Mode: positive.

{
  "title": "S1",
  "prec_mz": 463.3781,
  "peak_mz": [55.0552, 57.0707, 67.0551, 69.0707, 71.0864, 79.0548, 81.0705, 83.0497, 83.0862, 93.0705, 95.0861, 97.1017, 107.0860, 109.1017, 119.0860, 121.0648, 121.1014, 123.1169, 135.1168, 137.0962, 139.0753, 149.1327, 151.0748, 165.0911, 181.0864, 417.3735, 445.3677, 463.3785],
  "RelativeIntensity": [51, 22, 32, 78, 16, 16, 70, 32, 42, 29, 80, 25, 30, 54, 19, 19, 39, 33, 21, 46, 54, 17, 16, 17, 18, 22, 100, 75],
  "label": ["C4H7+", "C4H9+", "C5H7+", "C5H9+", "C5H11+", "C6H7+", "C6H9+", "C5H7O+", "C6H11+", "C7H9+", "C7H11+", "C7H13+", "C8H11+", "C8H13+", "C9H11+", "C8H9O+", "C9H13+", "C9H15+", "C10H15+", "C9H13O+", "C8H11O2+", "C11H17+", "C9H11O2+", "C10H13O2+", "C10H13O3+", "C28H49O2+ (loss of CH2O2)", "C29H49O3+ (loss of H2O)", "C29H51O4+ precursor"]
}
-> C29H51O4+; most likely C29H50O4 as [M+H]+. No structure assigned. Collision energy 27.5.

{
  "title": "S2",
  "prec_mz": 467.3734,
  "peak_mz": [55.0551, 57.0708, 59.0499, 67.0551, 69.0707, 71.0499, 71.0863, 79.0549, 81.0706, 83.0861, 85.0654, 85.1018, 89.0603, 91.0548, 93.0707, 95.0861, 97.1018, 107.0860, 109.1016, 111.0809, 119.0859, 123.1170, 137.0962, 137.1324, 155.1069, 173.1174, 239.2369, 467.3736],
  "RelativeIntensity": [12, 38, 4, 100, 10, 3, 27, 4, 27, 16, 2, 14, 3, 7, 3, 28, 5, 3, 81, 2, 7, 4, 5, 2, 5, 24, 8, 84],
  "label": ["C4H7+", "C4H9+", "", "C5H7+", "C5H9+", "", "C5H11+", "", "C6H9+", "C6H11+", "", "C6H13+", "", "C7H7+", "", "C7H11+", "C7H13+", "", "C8H13+", "", "C9H11+", "", "C9H13O+", "", "C9H15O2+", "C9H17O3+", "C16H31O+", "C28H51O5+ precursor"]
}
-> Tentative composition C28H51O5+. Collision energy 27.5.

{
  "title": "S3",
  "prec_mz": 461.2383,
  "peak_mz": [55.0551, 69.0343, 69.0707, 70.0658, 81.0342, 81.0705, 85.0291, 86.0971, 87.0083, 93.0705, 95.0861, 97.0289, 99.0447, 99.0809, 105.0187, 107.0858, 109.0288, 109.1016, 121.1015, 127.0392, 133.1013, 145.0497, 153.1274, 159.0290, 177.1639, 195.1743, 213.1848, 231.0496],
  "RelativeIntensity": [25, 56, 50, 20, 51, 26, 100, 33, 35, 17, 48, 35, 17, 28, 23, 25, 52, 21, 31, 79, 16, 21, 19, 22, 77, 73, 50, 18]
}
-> Low-mass fragments fit 159.0290 C6H7O5+, 153.1274 C10H17O+, 145.0497 C6H9O4+, 133.1013 C10H13+, 127.0392 C6H7O3+, 121.1015 C9H13+, 109.1016 C8H13+, 109.0288 C6H5O2+, 107.0858 C8H11+, 105.0187 C3H5O4+, 99.0809 C6H11O+, 99.0447 C5H7O2+, 97.0289 C5H5O2+, 95.0861 C7H11+, 87.0083 C3H3O3+. Collision energy 27.5.

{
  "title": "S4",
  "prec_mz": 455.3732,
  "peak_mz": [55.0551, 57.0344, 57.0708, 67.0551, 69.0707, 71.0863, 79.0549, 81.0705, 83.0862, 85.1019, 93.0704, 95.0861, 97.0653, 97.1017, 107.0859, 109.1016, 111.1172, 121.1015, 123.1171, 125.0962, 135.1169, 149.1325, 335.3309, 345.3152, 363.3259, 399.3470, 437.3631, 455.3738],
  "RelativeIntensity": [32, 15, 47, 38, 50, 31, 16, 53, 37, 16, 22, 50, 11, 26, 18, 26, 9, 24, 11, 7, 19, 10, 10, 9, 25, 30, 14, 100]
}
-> Mass differences fit H2O to 437.3631. Low-mass fragments fit 149.1325 C11H17+, 135.1169 C10H15+, 125.0962 C8H13O+, 123.1171 C9H15+, 121.1015 C9H13+, 111.1172 C8H15+, 109.1016 C8H13+, 107.0859 C8H11+, 97.1017 C7H13+, 97.0653 C6H9O+, 95.0861 C7H11+, 93.0704 C7H9+. Collision energy 27.5.

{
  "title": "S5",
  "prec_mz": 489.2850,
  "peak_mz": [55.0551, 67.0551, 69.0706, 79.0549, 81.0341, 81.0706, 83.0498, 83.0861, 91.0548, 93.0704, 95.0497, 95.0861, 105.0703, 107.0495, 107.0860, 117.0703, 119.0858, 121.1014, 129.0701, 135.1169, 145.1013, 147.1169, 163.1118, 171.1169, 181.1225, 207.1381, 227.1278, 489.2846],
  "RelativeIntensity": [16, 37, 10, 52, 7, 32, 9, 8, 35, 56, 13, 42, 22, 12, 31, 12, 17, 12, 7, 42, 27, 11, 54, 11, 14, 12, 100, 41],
  "label": ["C4H7+", "C5H7+", "C5H9+", "C6H7+", "C5H5O+", "C6H9+", "C5H7O+", "C6H11+", "C7H7+", "C7H9+", "C6H7O+", "C7H11+", "C8H9+", "C7H7O+", "C8H11+", "C9H9+", "C9H11+", "C9H13+", "C10H9+", "C10H15+", "C11H13+", "C11H15+", "C11H15O+", "C13H15+", "C11H17O2+", "C13H19O2+", "C12H19O4+", "C28H41O7+ precursor"]
}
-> Tentative composition C28H41O7+. Collision energy 27.5.

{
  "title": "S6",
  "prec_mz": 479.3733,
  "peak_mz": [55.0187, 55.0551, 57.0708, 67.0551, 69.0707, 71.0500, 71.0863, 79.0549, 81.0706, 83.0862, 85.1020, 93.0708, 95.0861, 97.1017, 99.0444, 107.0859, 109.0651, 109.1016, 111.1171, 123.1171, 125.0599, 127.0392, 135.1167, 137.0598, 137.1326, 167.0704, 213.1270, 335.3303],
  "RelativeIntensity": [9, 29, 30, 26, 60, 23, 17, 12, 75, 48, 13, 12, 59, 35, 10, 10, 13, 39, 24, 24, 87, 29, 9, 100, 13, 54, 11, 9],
  "label": ["C3H3O+", "C4H7+", "C4H9+", "C5H7+", "C5H9+", "C4H7O+", "C5H11+", "C6H7+", "C6H9+", "C6H11+", "C6H13+", "C7H9+", "C7H11+", "C7H13+", "C5H7O2+", "C8H11+", "C7H9O+", "C8H13+", "C8H15+", "C9H15+", "C7H9O2+", "C6H7O3+", "C10H15+", "C8H9O2+", "C10H17+", "C9H11O3+", "C15H17O+", ""]
}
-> C29H51O5+; most likely C29H50O5 as [M+H]+. No structure assigned. Collision energy 27.5.

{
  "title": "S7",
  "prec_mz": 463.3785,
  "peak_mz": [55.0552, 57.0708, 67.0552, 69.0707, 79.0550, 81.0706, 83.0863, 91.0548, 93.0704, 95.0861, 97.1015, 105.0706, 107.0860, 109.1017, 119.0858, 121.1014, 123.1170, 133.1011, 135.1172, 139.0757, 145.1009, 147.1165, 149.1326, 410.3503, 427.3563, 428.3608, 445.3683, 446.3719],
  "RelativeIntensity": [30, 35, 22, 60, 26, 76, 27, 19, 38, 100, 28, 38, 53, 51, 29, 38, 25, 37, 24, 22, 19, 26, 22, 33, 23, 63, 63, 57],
  "label": ["C4H7+", "C4H9+", "C5H7+", "C5H9+", "C6H7+", "C6H9+", "C6H11+", "C7H7+", "C7H9+", "C7H11+", "C7H13+", "C8H9+", "C8H11+", "C8H13+", "C9H11+", "C9H13+", "C9H15+", "C10H13+", "C10H15+", "C8H11O2+", "C11H13+", "C11H15+", "C11H17+", "", "", "", "C29H49O3+ (loss of H2O)", ""]
}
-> C29H51O4+; most likely C29H50O4 as [M+H]+. No structure assigned. Collision energy 27.5.

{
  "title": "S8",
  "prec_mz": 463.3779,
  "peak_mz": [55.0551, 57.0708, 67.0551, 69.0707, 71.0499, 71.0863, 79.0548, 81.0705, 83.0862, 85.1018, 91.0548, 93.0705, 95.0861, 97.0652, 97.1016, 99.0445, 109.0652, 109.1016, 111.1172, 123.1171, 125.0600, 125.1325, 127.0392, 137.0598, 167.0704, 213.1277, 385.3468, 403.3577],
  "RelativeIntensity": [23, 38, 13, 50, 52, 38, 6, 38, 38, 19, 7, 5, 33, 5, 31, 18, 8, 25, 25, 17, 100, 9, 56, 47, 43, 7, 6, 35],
  "label": ["C4H7+", "C4H9+", "C5H7+", "C5H9+", "C4H7O+", "C5H11+", "C6H7+", "C6H9+", "C6H11+", "C6H13+", "C7H7+", "C7H9+", "C7H11+", "C6H9O+", "C7H13+", "C5H7O2+", "C7H9O+", "C8H13+", "C8H15+", "C9H15+", "C7H9O2+", "C9H17+", "C6H7O3+", "C8H9O2+", "C9H11O3+", "C15H17O+", "C27H45O+ (loss of C2H6O3)", "C27H47O2+ (loss of C2H4O2)"]
}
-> C29H51O4+; most likely C29H50O4 as [M+H]+. No structure assigned. Collision energy 27.5.
Chance of each structure for C29H50O4 [M+H]+: 0.25 Alpha-Tocospiro A, CC(=O)C1(O)C(C)=C(C)C(=O)C12CCC(C)(CCCC(C)CCCC(C)CCCC(C)C)O2; 0.18 CC(=O)C12OC(C)(CCCC(C)CCCC(C)CCCC(C)C)CCC1(O)C(=O)C(C)=C2C; 0.15 CC1=C(C)C(=O)C2(CCC(C)(O)CCCC(C)CCCC(C)CCCC(C)C)OC2(C)C1=O; 0.42 something else

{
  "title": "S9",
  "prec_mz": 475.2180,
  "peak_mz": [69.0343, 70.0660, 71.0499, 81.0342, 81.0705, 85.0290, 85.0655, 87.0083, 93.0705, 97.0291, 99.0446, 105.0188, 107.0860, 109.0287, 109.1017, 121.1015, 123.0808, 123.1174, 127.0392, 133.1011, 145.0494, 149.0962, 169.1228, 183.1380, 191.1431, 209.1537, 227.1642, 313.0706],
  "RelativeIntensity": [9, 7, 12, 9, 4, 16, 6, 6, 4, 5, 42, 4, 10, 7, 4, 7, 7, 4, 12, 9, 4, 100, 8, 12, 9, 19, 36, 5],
  "label": ["C4H5O+", "", "C4H7O+", "C5H5O+", "", "C4H5O2+", "C5H9O+", "C3H3O3+", "C7H9+", "C5H5O2+", "C5H7O2+", "C3H5O4+", "C8H11+", "C6H5O2+", "C8H13+", "C9H13+", "C8H11O+", "C9H15+", "C6H7O3+", "C10H13+", "", "C10H13O+", "C10H17O2+", "C11H19O2+", "C13H19O+", "C13H21O2+", "C13H23O3+", ""]
}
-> C22H35O11+; most likely C22H34O11 as [M+H]+. No structure assigned. Collision energy 27.5.

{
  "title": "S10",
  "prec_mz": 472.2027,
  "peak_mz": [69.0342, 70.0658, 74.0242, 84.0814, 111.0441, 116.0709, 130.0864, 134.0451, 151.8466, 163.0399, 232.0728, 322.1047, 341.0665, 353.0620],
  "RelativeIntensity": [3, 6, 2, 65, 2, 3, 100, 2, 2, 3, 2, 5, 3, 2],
  "label": ["", "C4H8N+", "", "C5H10N+", "", "", "C6H12NO2+", "", "", "", "", "", "", ""]
}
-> Tentative composition C18H34NO13+. Collision energy 27.5.

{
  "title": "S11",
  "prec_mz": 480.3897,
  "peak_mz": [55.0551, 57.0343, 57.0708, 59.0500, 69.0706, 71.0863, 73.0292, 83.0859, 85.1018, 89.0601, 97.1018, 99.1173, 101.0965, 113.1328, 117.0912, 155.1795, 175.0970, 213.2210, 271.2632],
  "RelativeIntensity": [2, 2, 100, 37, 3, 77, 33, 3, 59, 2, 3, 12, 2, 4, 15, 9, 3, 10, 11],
  "label": ["", "", "C4H9+", "C3H7O+", "", "C5H11+", "C3H5O2+", "", "C6H13+", "", "", "C7H15+", "", "C8H17+", "C6H13O2+", "C11H23+", "", "C14H29O+", "C17H35O2+"]
}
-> Tentative composition C25H54NO7+. Collision energy 27.5.

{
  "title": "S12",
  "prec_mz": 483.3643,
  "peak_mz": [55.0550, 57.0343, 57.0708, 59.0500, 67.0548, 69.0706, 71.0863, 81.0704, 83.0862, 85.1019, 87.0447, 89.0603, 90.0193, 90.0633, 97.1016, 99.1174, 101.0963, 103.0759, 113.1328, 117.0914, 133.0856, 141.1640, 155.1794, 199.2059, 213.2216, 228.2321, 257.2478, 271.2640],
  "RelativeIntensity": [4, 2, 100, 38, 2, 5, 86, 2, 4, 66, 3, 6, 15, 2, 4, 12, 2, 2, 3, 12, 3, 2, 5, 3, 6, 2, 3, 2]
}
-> Low-mass fragments fit 155.1794 C11H23+, 117.0914 C6H13O2+, 99.1174 C7H15+. Collision energy 27.5.

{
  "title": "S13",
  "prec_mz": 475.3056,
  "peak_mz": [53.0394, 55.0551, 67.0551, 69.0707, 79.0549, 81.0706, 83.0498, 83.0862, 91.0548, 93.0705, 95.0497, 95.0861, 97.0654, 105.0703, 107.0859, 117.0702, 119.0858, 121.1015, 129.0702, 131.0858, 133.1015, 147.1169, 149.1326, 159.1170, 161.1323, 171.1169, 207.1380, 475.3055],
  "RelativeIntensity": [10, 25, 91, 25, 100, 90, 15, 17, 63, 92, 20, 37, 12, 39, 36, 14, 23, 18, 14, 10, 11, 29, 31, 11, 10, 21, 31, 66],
  "label": ["C4H5+", "C4H7+", "C5H7+", "C5H9+", "C6H7+", "C6H9+", "C5H7O+", "C6H11+", "C7H7+", "C7H9+", "C6H7O+", "C7H11+", "C6H9O+", "C8H9+", "C8H11+", "C9H9+", "C9H11+", "C9H13+", "C10H9+", "C10H11+", "C10H13+", "C11H15+", "C11H17+", "C12H15+", "C12H17+", "C13H15+", "C13H19O2+", "C28H43O6+ precursor"]
}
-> Tentative composition C28H43O6+. Collision energy 27.5.

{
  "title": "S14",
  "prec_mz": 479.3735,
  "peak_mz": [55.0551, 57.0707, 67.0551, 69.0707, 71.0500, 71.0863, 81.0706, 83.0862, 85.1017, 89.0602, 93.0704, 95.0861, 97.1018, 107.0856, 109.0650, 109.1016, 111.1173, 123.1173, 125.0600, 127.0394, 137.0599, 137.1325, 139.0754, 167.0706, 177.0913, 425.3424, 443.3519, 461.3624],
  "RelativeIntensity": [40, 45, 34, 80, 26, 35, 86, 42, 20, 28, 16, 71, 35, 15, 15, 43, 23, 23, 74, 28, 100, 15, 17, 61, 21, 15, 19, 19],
  "label": ["C4H7+", "C4H9+", "C5H7+", "C5H9+", "C4H7O+", "C5H11+", "C6H9+", "C6H11+", "C6H13+", "", "C7H9+", "C7H11+", "C7H13+", "C8H11+", "C7H9O+", "C8H13+", "C8H15+", "C9H15+", "C7H9O2+", "C6H7O3+", "C8H9O2+", "C10H17+", "C8H11O2+", "C9H11O3+", "C11H13O2+", "C29H45O2+ (loss of 3 H2O)", "C29H47O3+ (loss of 2 H2O)", "C29H49O4+ (loss of H2O)"]
}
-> C29H51O5+; most likely C29H50O5 as [M+H]+. No structure assigned. Collision energy 27.5.

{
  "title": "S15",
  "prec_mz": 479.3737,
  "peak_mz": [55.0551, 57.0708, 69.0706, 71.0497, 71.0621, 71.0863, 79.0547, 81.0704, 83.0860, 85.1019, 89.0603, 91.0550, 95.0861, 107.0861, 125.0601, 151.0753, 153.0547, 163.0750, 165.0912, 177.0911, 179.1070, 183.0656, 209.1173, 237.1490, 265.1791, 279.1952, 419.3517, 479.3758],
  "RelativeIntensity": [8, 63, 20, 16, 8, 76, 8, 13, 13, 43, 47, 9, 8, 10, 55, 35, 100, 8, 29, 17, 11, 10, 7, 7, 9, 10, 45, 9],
  "label": ["C4H7+", "C4H9+", "C5H9+", "C4H7O+", "", "C5H11+", "C6H7+", "C6H9+", "C6H11+", "C6H13+", "", "C7H7+", "C7H11+", "C8H11+", "C7H9O2+", "C9H11O2+", "C8H9O3+", "C10H11O2+", "C10H13O2+", "C11H13O2+", "C11H15O2+", "C9H11O4+", "C12H17O3+", "C14H21O3+", "", "C17H27O3+", "C27H47O3+ (loss of C2H4O2)", "C29H51O5+ precursor"]
}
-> Tentative composition C29H51O5+. Collision energy 27.5.

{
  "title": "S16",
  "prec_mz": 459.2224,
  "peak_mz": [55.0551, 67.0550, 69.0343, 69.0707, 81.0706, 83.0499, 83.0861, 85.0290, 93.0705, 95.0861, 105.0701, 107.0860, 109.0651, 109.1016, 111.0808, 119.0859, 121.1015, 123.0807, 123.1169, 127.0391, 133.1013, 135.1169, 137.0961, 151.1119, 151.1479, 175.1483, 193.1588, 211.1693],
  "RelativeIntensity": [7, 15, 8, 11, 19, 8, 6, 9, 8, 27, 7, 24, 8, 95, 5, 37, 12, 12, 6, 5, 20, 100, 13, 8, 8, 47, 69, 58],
  "label": ["C4H7+", "C5H7+", "C4H5O+", "C5H9+", "C6H9+", "C5H7O+", "C6H11+", "C4H5O2+", "C7H9+", "C7H11+", "C8H9+", "C8H11+", "C7H9O+", "C8H13+", "C7H11O+", "C9H11+", "C9H13+", "C8H11O+", "C9H15+", "C6H7O3+", "C10H13+", "C10H15+", "C9H13O+", "C10H15O+", "C11H19+", "C13H19+", "C13H21O+", "C13H23O2+"]
}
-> Tentatively CC1=CC(=O)CC(C)(C)C1CCC(C)OC1OC(COC(=O)CC(=O)O)C(O)C(O)C1O or a related isomer (C22H34O10, [M+H]+). Collision energy 27.5.
Chance of each structure for C22H34O10 [M+H]+: 0.69 CC1=CC(=O)CC(C)(C)C1CCC(C)OC1OC(COC(=O)CC(=O)O)C(O)C(O)C1O; 0.31 something else

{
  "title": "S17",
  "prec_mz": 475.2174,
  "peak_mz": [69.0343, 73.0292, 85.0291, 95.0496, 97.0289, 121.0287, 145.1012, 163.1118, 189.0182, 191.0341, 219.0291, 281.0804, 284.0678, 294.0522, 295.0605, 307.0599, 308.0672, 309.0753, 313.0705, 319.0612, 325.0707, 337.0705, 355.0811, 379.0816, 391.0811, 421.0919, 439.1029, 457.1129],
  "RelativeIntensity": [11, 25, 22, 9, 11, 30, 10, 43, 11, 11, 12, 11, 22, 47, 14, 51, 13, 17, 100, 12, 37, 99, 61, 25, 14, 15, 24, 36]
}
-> Low-mass fragments fit 163.1118 C11H15O+, 145.1012 C11H13+, 97.0289 C5H5O2+, 95.0496 C6H7O+. Collision energy 27.5.

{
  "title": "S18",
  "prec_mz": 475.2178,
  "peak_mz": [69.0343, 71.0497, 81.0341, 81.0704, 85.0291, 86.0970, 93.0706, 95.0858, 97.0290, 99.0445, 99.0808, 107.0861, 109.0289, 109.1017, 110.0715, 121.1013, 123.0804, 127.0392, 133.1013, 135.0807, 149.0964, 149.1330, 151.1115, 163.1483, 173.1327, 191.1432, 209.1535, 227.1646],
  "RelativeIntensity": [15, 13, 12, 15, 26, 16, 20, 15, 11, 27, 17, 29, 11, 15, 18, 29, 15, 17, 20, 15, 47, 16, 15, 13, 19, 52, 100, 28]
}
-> Mass differences fit C12H20O10 to 151.1115. Low-mass fragments fit 173.1327 C13H17+, 163.1483 C12H19+, 151.1115 C10H15O+, 149.1330 C11H17+, 149.0964 C10H13O+, 135.0807 C9H11O+, 133.1013 C10H13+, 127.0392 C6H7O3+, 123.0804 C8H11O+, 121.1013 C9H13+, 110.0715 C5H8N3+, 109.1017 C8H13+, 109.0289 C6H5O2+, 107.0861 C8H11+, 99.0808 C6H11O+, 99.0445 C5H7O2+, 97.0290 C5H5O2+, 95.0858 C7H11+, 86.0970 C5H12N+, 81.0704 C6H9+, 71.0497 C4H7O+. Collision energy 27.5.

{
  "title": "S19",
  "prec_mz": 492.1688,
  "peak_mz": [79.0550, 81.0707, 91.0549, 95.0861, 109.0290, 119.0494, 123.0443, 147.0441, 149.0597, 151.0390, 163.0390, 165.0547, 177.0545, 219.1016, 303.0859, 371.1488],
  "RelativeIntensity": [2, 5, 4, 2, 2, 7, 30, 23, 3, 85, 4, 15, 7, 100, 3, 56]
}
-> Low-mass fragments fit 123.0443 C7H7O2+. Tentative formulas, best first: C24H30NO8S+ (score 0.42, explains 88%). Collision energy 27.5.

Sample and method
Study organism: Tamarindus indica
Mass spectrometer: Q Exactive
Project: Reference metabolome of Tamarindus indica, several tissues, redundant spectra removed
